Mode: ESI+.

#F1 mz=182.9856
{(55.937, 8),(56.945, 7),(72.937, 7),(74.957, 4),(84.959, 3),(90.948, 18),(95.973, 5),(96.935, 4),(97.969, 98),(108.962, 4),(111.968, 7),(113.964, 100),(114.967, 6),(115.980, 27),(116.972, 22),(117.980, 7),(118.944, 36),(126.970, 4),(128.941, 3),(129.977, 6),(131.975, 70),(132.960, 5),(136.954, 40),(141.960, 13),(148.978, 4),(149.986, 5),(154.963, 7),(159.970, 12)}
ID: Likely inorganic or metal-containing ion. (p = 0.80). Observed at 749 s.

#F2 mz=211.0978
{(77.040, 8) [C6H5+ phenyl],(95.051, 10),(105.035, 100) [C7H5O+ benzoyl],(106.038, 4),(149.060, 46) [C9H9O2+ (C2H6O2 lost)],(150.064, 4)}
ID: [M+H]+ of C11H14O4, probably 2-(2-Hydroxyethoxy)ethyl benzoate, O=C(OCCOCCO)c1ccccc1. (p = 0.75). Observed at 751 s.
Possible structures for C11H14O4 [M+H]+ (probability): 0.75 2-(2-Hydroxyethoxy)ethyl benzoate, O=C(OCCOCCO)c1ccccc1; 0.25 other

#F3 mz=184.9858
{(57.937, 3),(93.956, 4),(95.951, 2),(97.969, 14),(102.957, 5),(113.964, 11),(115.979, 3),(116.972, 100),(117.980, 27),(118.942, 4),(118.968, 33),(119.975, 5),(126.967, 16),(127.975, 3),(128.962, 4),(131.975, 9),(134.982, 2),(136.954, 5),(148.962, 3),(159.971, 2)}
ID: Likely inorganic or metal-containing ion. (p = 0.80). Observed at 733 s.

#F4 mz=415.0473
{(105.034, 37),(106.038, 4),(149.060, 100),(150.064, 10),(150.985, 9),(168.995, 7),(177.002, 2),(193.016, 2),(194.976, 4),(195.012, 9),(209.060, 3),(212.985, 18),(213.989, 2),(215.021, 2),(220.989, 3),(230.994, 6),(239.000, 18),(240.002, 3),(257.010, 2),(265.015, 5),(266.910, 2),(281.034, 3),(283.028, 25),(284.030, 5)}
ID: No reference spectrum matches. Tentative formulas, best first: C18H16NaO8S+ 0.20. Observed at 745 s.

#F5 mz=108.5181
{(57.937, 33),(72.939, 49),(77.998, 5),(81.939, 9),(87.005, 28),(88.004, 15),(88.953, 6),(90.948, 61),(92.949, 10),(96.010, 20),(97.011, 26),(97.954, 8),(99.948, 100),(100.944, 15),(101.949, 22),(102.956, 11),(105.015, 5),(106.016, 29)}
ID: Likely inorganic or metal-containing ion. This scan alone may not settle the call. (p = 0.78). Observed at 734 s.

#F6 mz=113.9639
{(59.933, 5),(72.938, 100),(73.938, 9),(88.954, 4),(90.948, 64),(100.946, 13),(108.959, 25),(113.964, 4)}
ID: Likely inorganic or metal-containing ion. (p = 0.80). Observed at 744 s.

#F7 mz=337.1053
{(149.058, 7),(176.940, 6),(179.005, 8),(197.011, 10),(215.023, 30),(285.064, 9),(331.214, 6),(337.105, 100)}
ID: Likely metal adduct ion. (p = 0.60). Observed at 738 s.

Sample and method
Organism: Homo sapiens
Mass spectrometer: maXis
Preparation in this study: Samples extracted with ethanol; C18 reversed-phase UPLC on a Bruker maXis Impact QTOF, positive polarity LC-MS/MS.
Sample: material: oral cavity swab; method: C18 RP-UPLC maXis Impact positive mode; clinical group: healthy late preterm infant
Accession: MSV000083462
